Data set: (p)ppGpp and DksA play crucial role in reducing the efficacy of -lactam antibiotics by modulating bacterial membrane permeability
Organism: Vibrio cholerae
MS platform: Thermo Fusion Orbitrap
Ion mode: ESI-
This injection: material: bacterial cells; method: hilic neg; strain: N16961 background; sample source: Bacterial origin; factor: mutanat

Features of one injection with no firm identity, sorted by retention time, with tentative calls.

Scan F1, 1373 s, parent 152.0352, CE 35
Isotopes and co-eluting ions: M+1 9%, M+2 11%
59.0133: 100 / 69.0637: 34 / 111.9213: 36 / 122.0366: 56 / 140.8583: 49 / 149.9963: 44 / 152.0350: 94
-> Likely formula C7H7NO3 ([M-H]-, ion C7H6NO3-).

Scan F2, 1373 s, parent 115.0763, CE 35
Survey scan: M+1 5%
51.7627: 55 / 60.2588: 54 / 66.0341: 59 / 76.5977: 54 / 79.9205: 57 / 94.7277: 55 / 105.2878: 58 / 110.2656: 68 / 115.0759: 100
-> Tentative composition C6H11O2-. This scan alone may not settle the call. Much of the strong signal is not assigned to this ion.

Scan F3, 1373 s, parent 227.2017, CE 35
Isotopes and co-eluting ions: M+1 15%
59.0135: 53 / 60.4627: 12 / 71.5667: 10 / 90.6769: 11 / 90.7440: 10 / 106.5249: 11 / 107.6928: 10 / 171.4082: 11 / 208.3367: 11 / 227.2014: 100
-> Ion formula C14H27O2-; adduct and structure open. This scan alone may not settle the call.

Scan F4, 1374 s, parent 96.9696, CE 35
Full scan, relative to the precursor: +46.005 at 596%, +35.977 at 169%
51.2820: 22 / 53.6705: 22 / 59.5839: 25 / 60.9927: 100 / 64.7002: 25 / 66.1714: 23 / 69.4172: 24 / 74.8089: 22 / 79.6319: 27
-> Tentative composition CH2ClO3-. This scan alone may not settle the call. Much of the strong signal is not assigned to this ion.

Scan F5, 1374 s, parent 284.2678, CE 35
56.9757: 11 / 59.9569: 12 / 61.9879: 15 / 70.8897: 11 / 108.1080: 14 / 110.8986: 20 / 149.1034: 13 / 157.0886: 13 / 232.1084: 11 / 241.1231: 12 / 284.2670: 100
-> Tentative composition C18H35O2-. The selected precursor is its M+1 isotope peak.

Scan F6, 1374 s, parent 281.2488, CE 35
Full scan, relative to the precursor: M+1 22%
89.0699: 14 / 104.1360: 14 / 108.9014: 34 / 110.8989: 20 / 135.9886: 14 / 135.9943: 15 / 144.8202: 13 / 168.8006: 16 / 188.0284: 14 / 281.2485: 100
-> Tentative composition C18H33O2-. Much of the strong signal is not assigned to this ion.

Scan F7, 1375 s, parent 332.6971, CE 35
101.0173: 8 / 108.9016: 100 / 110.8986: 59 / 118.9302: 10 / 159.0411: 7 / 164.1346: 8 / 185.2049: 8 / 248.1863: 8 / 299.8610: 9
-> Likely inorganic or metal-containing ion. This scan alone may not settle the call. (p = 0.78)

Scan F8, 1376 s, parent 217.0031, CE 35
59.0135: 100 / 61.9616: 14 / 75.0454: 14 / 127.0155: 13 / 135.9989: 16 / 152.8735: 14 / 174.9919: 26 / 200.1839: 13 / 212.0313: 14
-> Precursor loses C2H2O to 174.9919. Candidate ion formulas, none certain: C4H11O6P2- (46% of fragment height).
